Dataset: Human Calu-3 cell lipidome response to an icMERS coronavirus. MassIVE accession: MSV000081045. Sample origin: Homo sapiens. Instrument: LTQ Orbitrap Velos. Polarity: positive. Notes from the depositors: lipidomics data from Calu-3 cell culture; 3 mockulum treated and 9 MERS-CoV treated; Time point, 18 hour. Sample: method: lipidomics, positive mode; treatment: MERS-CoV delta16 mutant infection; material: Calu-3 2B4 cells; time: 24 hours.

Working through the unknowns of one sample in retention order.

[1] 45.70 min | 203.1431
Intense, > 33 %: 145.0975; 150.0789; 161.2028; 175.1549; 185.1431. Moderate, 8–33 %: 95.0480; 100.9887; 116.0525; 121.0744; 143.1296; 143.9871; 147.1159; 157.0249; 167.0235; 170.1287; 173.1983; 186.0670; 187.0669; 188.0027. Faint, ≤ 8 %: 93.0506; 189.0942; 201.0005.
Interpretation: No confident match or formula.

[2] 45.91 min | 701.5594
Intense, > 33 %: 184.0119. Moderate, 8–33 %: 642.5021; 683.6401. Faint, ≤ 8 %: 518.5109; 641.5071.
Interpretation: Tentative composition C39H78N2O6P+. This scan alone may not settle the call.

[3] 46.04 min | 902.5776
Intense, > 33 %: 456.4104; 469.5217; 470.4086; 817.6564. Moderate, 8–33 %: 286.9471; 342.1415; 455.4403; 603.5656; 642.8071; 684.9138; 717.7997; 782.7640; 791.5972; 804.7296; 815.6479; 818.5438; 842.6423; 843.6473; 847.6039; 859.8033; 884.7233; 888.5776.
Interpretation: Tentative composition C47H85NO13P+. This scan alone may not settle the call. Some main peaks are unassigned, so the spectrum may be mixed.

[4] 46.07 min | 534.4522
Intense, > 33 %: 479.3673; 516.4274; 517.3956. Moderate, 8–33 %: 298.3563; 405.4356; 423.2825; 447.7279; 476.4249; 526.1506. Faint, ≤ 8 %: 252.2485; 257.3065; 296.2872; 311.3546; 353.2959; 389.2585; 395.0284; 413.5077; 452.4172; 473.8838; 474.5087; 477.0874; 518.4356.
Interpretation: The ion is C33H60NO4+. This scan alone may not settle the call. Some main peaks are unassigned, so the spectrum may be mixed.

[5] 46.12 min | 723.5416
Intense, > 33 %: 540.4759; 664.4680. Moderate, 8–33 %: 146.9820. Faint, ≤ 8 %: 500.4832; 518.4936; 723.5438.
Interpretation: Tentatively the lipid SM 34:2;O2 (C39H77N2O6P, [M+Na]+). Estimated probability 0.55.
Assigned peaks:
- 146.9820 C2H5NaO4P+
- 540.4759 C34H63NNaO2+ (C5H14NO4P lost)
- 664.4680 C36H68NNaO6P+ (C3H9N lost)
- 723.5438 C39H77N2NaO6P+ precursor

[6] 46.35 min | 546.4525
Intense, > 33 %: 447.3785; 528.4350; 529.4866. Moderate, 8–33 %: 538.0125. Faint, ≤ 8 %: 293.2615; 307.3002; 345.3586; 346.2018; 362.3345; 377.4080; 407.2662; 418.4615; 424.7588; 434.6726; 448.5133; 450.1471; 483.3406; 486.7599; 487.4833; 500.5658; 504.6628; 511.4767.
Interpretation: Tentative composition C34H60NO4+. This scan alone may not settle the call. Some main peaks are unassigned, so the spectrum may be mixed.

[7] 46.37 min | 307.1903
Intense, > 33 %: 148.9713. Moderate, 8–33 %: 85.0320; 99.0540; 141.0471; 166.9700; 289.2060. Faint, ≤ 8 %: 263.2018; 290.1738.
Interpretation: The ion is C18H27O4+. This scan alone may not settle the call. Some main peaks are unassigned, so the spectrum may be mixed.

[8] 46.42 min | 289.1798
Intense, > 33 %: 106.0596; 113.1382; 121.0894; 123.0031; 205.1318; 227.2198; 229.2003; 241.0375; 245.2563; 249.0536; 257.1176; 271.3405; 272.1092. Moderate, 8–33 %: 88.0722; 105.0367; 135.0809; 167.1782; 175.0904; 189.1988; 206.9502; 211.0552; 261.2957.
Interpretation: The ion is C18H25O3+. This scan alone may not settle the call. Some main peaks are unassigned, so the spectrum may be mixed.

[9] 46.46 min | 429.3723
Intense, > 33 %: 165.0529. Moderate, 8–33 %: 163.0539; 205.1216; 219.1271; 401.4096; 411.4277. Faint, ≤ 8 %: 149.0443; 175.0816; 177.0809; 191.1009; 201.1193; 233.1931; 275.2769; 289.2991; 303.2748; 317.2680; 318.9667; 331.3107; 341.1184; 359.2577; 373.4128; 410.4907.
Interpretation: The ion is C29H49O2+. This scan alone may not settle the call.

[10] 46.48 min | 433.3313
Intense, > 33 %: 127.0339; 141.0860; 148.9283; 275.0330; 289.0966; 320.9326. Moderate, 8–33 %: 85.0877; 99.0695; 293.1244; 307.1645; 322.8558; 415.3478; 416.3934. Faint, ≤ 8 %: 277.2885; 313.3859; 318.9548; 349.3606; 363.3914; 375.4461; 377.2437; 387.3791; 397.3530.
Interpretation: Tentative composition C27H45O4+. Some main peaks are unassigned, so the spectrum may be mixed.

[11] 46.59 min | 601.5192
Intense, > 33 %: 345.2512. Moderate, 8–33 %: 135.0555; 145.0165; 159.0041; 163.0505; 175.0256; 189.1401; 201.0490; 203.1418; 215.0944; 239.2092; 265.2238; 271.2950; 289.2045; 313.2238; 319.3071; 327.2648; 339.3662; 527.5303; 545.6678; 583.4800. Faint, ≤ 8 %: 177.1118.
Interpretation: The ion is C39H69O4+. This scan alone may not settle the call.

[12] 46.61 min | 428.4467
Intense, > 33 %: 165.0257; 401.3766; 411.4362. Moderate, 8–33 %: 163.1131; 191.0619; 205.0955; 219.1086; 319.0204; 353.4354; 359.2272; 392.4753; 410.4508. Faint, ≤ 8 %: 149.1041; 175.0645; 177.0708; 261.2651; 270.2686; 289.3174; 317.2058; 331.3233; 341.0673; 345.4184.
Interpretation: Tentative composition C27H58NO2+. This scan alone may not settle the call.

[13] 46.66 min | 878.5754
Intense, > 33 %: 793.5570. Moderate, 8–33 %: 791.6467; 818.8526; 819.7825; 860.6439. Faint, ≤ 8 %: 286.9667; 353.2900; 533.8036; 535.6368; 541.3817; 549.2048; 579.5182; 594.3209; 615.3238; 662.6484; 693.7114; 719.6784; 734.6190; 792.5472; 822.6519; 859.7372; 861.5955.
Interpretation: Tentative composition C45H85NO13P+.

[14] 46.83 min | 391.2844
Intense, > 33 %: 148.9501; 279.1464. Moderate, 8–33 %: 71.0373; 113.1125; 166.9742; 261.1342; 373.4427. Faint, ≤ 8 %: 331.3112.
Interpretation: Tentative composition C24H39O4+. This scan alone may not settle the call. Some main peaks are unassigned, so the spectrum may be mixed.

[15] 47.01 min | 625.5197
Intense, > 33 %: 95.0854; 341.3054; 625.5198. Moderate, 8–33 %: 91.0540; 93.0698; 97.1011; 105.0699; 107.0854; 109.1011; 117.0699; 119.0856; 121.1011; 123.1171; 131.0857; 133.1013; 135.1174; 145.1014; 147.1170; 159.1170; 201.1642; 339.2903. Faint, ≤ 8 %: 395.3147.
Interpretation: Tentative composition C41H69O4+.
Assigned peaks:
- 91.0540 C7H7+
- 93.0698 C7H9+
- 95.0854 C7H11+
- 97.1011 C7H13+
- 105.0699 C8H9+
- 107.0854 C8H11+
- 109.1011 C8H13+
- 117.0699 C9H9+
- 119.0856 C9H11+
- 121.1011 C9H13+
- 123.1171 C9H15+
- 131.0857 C10H11+
- 133.1013 C10H13+
- 135.1174 C10H15+
- 145.1014 C11H13+
- 147.1170 C11H15+
- 159.1170 C12H15+
- 201.1642 C15H21+
- 339.2903 C21H39O3+
- 341.3054 C21H41O3+
- 395.3147 C24H43O4+
- 625.5198 C41H69O4+ precursor

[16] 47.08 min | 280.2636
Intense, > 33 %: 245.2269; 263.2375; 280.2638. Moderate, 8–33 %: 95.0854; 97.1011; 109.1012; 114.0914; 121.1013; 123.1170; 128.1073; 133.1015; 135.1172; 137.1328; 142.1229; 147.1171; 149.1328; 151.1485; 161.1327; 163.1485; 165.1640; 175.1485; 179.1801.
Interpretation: Probably FA 18:2 amide, C18H33NO, as [M+H]+. Estimated probability 0.73.
Assigned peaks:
- 95.0854 C7H11+ (C11H23NO lost)
- 97.1011 C7H13+ (C11H21NO lost)
- 109.1012 C8H13+ (C10H21NO lost)
- 114.0914 C6H12NO+ (C12H22 lost)
- 121.1013 C9H13+ (C9H21NO lost)
- 123.1170 C9H15+ (C9H19NO lost)
- 128.1073 C7H14NO+ (C11H20 lost)
- 133.1015 C10H13+ (C8H21NO lost)
- 135.1172 C10H15+ (C8H19NO lost)
- 137.1328 C10H17+ (C8H17NO lost)
- 142.1229 C8H16NO+ (C10H18 lost)
- 147.1171 C11H15+ (C7H19NO lost)
- 149.1328 C11H17+ (C7H17NO lost)
- 151.1485 C11H19+ (C7H15NO lost)
- 163.1485 C12H19+ (C6H15NO lost)
- 165.1640 C12H21+ (C6H13NO lost)
- 179.1801 C13H23+ (C5H11NO lost)
- 245.2269 C18H29+ (H2O + NH3 lost)
- 263.2375 C18H31O+ (NH3 lost)
- 280.2638 C18H34NO+ precursor

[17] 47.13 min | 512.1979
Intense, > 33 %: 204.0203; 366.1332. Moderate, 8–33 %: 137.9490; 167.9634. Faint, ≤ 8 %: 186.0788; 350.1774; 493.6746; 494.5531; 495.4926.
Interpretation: [M+H-H2O]+ of C20H35NO15; a weak lead is globo-H, CC(=O)NC1C(O)OC(CO)C(O)C1OC1OC(CO)C(O)C(O)C1OC1OC(C)C(O)C(O)C1O or something close to it. This scan alone may not settle the call. Estimated probability 0.52.
Structure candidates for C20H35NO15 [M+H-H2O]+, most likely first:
- 28% globo-H, CC(=O)NC1C(O)OC(CO)C(O)C1OC1OC(CO)C(O)C(O)C1OC1OC(C)C(O)C(O)C1O
- 7% Glycan Le-X Trisaccharide, CC(=O)NC1C(O)OC(CO)C(OC2OC(CO)C(O)C(O)C2O)C1OC1OC(C)C(O)C(O)C1O
- 5% Glycan Le-A Trisaccharide, CC(=O)NC1C(O)OC(CO)C(OC2OC(C)C(O)C(O)C2O)C1OC1OC(CO)C(O)C(O)C1O
- 60% other

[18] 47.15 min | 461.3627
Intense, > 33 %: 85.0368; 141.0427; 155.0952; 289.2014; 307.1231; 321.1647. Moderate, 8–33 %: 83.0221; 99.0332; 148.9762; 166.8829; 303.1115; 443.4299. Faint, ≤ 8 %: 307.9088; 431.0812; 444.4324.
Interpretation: The ion is C29H49O4+. This scan alone may not settle the call. Some main peaks are unassigned, so the spectrum may be mixed.

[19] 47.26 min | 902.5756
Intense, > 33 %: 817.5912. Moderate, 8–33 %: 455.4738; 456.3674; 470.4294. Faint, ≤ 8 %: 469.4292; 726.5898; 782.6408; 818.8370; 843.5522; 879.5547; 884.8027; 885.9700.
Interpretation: Tentative composition C47H85NO13P+.

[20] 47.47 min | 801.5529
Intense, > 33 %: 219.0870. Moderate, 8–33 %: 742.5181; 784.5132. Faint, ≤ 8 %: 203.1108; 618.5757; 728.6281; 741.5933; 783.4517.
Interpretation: Tentative composition C48H73N4O6+. Another ion of the same compound would help confirm this. Estimated probability 0.73.
Assigned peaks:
- 742.5181 C46H68N3O5+ (C2H5NO lost)

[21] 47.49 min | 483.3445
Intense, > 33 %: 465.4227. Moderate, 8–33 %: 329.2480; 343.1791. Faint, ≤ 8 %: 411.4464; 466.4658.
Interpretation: The ion is C29H48NaO4+. This scan alone may not settle the call.

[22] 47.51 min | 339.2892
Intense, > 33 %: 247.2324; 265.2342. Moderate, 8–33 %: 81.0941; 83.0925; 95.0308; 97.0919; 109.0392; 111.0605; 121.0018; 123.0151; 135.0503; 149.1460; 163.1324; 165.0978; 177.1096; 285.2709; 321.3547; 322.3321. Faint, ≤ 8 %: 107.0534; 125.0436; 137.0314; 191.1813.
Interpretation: The ion is C21H39O3+. This scan alone may not settle the call. Some main peaks are unassigned, so the spectrum may be mixed.
